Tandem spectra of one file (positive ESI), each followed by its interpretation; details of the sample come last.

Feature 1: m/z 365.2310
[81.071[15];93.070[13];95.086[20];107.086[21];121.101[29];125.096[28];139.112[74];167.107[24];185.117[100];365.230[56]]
Small ions: 139.112 C9H15O+, 125.096 C8H13O+, 121.101 C9H13+, 107.086 C8H11+, 95.086 C7H11+, 93.070 C7H9+, 81.071 C6H9+. Ranked ion formulas (unconfirmed): C21H33O5+, score 0.42. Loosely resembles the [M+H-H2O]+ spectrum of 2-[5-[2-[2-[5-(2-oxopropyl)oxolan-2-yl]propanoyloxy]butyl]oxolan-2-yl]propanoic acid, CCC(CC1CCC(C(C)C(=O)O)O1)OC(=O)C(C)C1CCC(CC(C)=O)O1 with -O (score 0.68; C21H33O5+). tR 11.2 min.

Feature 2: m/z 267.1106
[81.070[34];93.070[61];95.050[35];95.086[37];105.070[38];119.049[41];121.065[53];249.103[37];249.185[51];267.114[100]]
Small ions: 121.065 C8H9O+, 105.070 C8H9+, 95.086 C7H11+, 95.050 C6H7O+, 93.070 C7H9+, 81.070 C6H9+. tR 10.8 min.

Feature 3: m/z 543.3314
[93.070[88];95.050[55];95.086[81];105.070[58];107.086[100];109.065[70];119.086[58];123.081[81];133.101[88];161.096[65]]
Small ions: 133.101 C10H13+, 123.081 C8H11O+, 119.086 C9H11+, 109.065 C7H9O+, 107.086 C8H11+, 105.070 C8H9+, 95.086 C7H11+, 95.050 C6H7O+, 93.070 C7H9+. tR 10.9 min.

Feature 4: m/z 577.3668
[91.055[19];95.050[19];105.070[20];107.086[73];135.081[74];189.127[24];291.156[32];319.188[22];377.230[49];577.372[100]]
Small ions: 135.081 C9H11O+, 107.086 C8H11+, 105.070 C8H9+, 95.050 C6H7O+, 91.055 C7H7+. Possible markers: 91.055 (benzyl or tropylium). tR 10.9 min.

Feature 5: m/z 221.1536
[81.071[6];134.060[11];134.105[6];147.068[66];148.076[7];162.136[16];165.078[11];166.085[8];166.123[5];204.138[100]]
Tentative composition C14H21O2+. The call may need more than this one scan. Much of the strong signal is not assigned to this ion. tR 11.5 min.

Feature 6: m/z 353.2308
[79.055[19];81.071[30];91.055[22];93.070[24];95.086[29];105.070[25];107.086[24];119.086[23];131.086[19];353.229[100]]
Small ions: 131.086 C10H11+, 119.086 C9H11+, 107.086 C8H11+, 105.070 C8H9+, 95.086 C7H11+, 93.070 C7H9+, 91.055 C7H7+, 81.071 C6H9+, 79.055 C6H7+. Possible markers: 91.055 (benzyl or tropylium). tR 11.1 min.

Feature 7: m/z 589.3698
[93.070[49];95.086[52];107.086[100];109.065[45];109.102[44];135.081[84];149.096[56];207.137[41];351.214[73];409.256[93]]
Small ions: 149.096 C10H13O+, 135.081 C9H11O+, 109.102 C8H13+, 109.065 C7H9O+, 107.086 C8H11+, 95.086 C7H11+, 93.070 C7H9+. Ranked ion formulas (unconfirmed): C29H53N2O10+, score 0.43. tR 10.9 min.

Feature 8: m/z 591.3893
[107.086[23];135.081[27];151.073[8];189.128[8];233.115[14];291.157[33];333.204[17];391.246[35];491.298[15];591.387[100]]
Small ions: 135.081 C9H11O+, 107.086 C8H11+. tR 11.3 min.

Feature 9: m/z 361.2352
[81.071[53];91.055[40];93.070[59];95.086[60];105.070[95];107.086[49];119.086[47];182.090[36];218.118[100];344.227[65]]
Small ions: 119.086 C9H11+, 107.086 C8H11+, 105.070 C8H9+, 95.086 C7H11+, 93.070 C7H9+, 91.055 C7H7+, 81.071 C6H9+. Possible markers: 91.055 (benzyl or tropylium). tR 10.8 min.

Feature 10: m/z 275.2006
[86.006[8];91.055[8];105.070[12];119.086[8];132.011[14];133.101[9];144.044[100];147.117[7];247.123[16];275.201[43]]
Ion formula C18H27O2+; adduct and structure open. Much of the strong signal is not assigned to this ion. tR 11.6 min.

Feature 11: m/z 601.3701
[107.086[3];135.080[3] "C9H11O+";317.173[3] "C17H26NaO4+";361.198[68] "C19H30NaO5+";419.240[80] "C22H36NaO6+ (loss of C11H18O2)";531.329[6] "C29H48NaO7+ (loss of C4H6O)";601.372[100] "C33H54NaO8+ (precursor)"]
C33H54NaO8+; most likely C33H54O8 as [M+Na]+. No structure assigned. Estimated probability 0.79. tR 11.3 min.

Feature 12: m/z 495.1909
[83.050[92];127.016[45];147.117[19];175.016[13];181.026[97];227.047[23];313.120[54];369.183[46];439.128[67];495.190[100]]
Mass differences fit C4H8 to 439.128. Ranked ion formulas (unconfirmed): C21H37O9P2+, score 0.68. If right, neutral C21H36O9P2, [M+H]+. Under C21H37O9P2+: assigned ions: 439.128 C17H29O9P2+, 369.183 C19H30O5P+, 313.120 C15H22O5P+, 227.047 C10H12O4P+, 181.026 C5H10O5P+, 175.016 C6H8O4P+, 147.117 C11H15+, 127.016 C2H8O4P+, 83.050 C5H7O+. tR 11.3 min.

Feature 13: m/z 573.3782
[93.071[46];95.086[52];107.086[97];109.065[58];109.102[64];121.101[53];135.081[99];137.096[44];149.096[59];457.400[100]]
Small ions: 149.096 C10H13O+, 137.096 C9H13O+, 135.081 C9H11O+, 121.101 C9H13+, 109.102 C8H13+, 109.065 C7H9O+, 107.086 C8H11+, 95.086 C7H11+, 93.071 C7H9+. tR 10.9 min.

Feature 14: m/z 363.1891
[95.086[100] "C7H11+";105.034[44] "C7H5O+";105.070[49] "C8H9+";110.097[39] "C7H12N+";138.055[37] "C7H8NO2+";147.081[66] "C10H11O+";200.092[95] "C9H14NO4+ (loss of C8H14NNaO)";220.134[60] "C13H18NO2+ (loss of C4H10NNaO3)";232.097[46];243.138[56] "C16H19O2+ (loss of CH9N2NaO3)"]
Tentative composition C17H28N2NaO5+. The call may need more than this one scan. Estimated probability 0.52. tR 11.3 min.

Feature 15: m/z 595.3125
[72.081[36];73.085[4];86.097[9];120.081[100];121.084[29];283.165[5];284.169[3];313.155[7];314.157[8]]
Small ions: 120.081 C8H10N+, 86.097 C5H12N+, 72.081 C4H10N+. Possible markers: 120.081 (phenylalanine immonium). Ranked ion formulas (unconfirmed): C32H43N4O7+, score 0.09. tR 11.2 min.

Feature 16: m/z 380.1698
[81.034[42] "C5H5O+";88.040[64] "C3H6NO2+";93.070[44] "C7H9+";95.086[92] "C7H11+";105.070[45] "C8H9+";123.081[100] "C8H11O+";156.175[41];202.107[84] "C9H16NO4+ (loss of C10H10O3)";336.326[61];364.174[53]]
C19H26NO7+; most likely C19H25NO7 as [M+H]+. No structure assigned. Estimated probability 0.83. tR 11.4 min.

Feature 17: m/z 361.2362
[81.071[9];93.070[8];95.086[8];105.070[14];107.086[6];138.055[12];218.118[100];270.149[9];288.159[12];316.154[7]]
Small ions: 138.055 C7H8NO2+, 107.086 C8H11+, 105.070 C8H9+, 95.086 C7H11+, 93.070 C7H9+, 81.071 C6H9+. tR 11.3 min.

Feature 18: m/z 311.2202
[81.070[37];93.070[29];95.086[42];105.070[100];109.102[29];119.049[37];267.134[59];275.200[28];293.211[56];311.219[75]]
Mass differences fit H2O to 293.211, 2 H2O to 275.200. Small ions: 109.102 C8H13+, 105.070 C8H9+, 95.086 C7H11+, 93.070 C7H9+, 81.070 C6H9+. tR 11.6 min.

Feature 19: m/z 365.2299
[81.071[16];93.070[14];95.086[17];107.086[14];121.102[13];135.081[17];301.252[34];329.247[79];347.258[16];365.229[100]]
Small ions: 135.081 C9H11O+, 121.102 C9H13+, 107.086 C8H11+, 95.086 C7H11+, 93.070 C7H9+, 81.071 C6H9+. tR 11.6 min.

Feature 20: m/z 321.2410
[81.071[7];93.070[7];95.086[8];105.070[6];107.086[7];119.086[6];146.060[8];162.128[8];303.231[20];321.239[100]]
Mass differences fit H2O to 303.231. Small ions: 119.086 C9H11+, 107.086 C8H11+, 105.070 C8H9+, 95.086 C7H11+, 93.070 C7H9+, 81.071 C6H9+. tR 11.4 min.

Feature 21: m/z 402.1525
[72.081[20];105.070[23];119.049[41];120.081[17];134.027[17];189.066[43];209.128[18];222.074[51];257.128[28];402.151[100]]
Small ions: 120.081 C8H10N+, 105.070 C8H9+, 72.081 C4H10N+. Possible markers: 120.081 (phenylalanine immonium). tR 11.6 min.

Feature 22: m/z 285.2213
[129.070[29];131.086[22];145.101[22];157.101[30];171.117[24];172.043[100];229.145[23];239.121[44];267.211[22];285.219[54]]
Mass differences fit H2O to 267.211. Small ions: 171.117 C13H15+, 157.101 C12H13+, 145.101 C11H13+, 131.086 C10H11+, 129.070 C10H9+. tR 11.5 min.

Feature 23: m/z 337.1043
[81.071[4] "C6H9+";91.055[2] "C7H7+";93.070[3] "C7H9+";95.086[3] "C7H11+";105.070[2] "C8H9+";109.102[2] "C8H13+";291.159[3];301.216[2];319.228[2];337.105[100] "C18H18NaO5+ (precursor)"]
Tentative composition C18H18NaO5+. Estimated probability 0.58. tR 11.6 min.

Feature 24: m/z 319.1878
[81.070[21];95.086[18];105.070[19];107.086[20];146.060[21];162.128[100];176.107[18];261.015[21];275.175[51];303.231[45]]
Small ions: 162.128 C11H16N+, 107.086 C8H11+, 105.070 C8H9+, 95.086 C7H11+, 81.070 C6H9+. tR 11.4 min.

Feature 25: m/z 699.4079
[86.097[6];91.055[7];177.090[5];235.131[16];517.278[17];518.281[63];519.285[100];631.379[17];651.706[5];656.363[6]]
Small ions: 91.055 C7H7+, 86.097 C5H12N+. tR 11.0 min.

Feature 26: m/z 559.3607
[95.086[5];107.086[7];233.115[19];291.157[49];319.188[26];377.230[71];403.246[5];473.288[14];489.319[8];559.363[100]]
Small ions: 107.086 C8H11+, 95.086 C7H11+. Ranked ion formulas (unconfirmed): C31H52NaO7+, score 0.31. tR 11.3 min.

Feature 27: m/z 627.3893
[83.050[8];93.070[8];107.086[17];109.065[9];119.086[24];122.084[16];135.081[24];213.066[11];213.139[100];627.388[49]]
Small ions: 135.081 C9H11O+, 119.086 C9H11+, 109.065 C7H9O+, 107.086 C8H11+, 93.070 C7H9+, 83.050 C5H7O+. tR 11.1 min.

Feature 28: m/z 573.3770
[95.086[9] "C7H11+";107.086[11] "C8H11+";109.065[10] "C7H9O+";135.081[14] "C9H11O+";233.115[16] "C12H18NaO3+";291.156[31] "C15H24NaO4+";333.204[15] "C18H30NaO4+";391.246[33] "C21H36NaO5+ (loss of C11H18O2)";473.287[23] "C26H42NaO6+ (loss of C6H12O)";573.378[100] "C32H54NaO7+ (precursor)"]
Tentative composition C32H54NaO7+. Another ion of the same compound would help confirm this. Estimated probability 0.68. tR 11.6 min.

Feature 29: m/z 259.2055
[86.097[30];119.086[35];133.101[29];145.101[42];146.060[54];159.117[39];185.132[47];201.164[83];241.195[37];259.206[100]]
Mass differences fit H2O to 241.195. Small ions: 159.117 C12H15+, 145.101 C11H13+, 133.101 C10H13+, 119.086 C9H11+. tR 11.5 min.

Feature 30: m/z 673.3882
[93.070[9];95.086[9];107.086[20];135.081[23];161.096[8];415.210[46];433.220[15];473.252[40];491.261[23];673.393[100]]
Small ions: 135.081 C9H11O+, 107.086 C8H11+, 95.086 C7H11+, 93.070 C7H9+. tR 11.0 min.

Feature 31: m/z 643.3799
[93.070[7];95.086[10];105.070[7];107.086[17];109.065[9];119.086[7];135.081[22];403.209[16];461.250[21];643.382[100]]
Small ions: 135.081 C9H11O+, 119.086 C9H11+, 109.065 C7H9O+, 107.086 C8H11+, 105.070 C8H9+, 95.086 C7H11+, 93.070 C7H9+. Ranked ion formulas (unconfirmed): C32H55N2O11+, score 0.36. tR 11.4 min.

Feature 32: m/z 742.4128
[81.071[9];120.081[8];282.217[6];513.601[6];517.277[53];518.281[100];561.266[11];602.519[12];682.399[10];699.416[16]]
Small ions: 120.081 C8H10N+, 81.071 C6H9+. tR 11.4 min.

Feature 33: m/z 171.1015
[83.086[29] "C6H11+ (loss of C3H4O3)";97.065[8] "C6H9O+ (loss of C3H6O2)";107.086[34] "C8H11+ (loss of CH2O2 + H2O)";111.081[27] "C7H11O+ (loss of C2H4O2)";125.096[100] "C8H13O+ (loss of CH2O2)";128.062[9];129.070[10];143.086[17];153.091[13] "C9H13O2+ (loss of H2O)";156.093[13]]
Ion formula C9H15O3+; adduct and structure open. A better scan would help confirm this. Estimated probability 0.98. tR 10.8 min.

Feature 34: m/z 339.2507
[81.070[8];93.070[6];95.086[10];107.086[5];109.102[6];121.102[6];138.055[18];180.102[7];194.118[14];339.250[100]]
Small ions: 138.055 C7H8NO2+, 121.102 C9H13+, 109.102 C8H13+, 107.086 C8H11+, 95.086 C7H11+, 93.070 C7H9+, 81.070 C6H9+. tR 11.0 min.

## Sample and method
Acquired on: Q Exactive
Run type: medium control
Medium: modified maltose-yeast extract-malt extract agar
Study: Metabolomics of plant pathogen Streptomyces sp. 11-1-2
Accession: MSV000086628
